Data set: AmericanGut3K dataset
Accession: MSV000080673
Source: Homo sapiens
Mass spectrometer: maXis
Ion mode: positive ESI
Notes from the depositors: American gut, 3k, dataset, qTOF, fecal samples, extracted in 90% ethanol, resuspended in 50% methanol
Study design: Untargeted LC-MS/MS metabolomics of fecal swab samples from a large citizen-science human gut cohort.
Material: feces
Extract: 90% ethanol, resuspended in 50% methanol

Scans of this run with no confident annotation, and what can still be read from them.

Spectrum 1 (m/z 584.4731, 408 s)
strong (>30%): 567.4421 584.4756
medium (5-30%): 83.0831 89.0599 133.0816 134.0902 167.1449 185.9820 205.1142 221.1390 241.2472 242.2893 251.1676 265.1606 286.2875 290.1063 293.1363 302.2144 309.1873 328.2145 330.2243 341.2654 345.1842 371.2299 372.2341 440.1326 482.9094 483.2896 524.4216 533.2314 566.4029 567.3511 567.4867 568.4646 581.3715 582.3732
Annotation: Tentative composition C30H66NO9+.

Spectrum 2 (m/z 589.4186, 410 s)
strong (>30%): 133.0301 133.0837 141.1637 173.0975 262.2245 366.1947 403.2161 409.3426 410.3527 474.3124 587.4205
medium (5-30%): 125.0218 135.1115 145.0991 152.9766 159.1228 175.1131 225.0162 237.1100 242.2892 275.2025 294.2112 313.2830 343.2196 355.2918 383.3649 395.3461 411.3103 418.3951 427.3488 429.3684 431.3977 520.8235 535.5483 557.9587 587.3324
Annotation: Fragments with one fitting formula: 159.1228 C6H15N4O+, 141.1637 C10H21+, 135.1115 C5H15N2O2+. Formula: undetermined. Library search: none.

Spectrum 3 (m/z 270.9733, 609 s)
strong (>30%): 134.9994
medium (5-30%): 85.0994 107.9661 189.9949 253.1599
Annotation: Ranked ion formulas (unconfirmed): C12H9Cl2OS+, score 0.12. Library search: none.

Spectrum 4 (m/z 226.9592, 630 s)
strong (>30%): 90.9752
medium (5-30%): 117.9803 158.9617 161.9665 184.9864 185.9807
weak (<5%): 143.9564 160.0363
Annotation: Reads as inorganic or metal-containing ion.
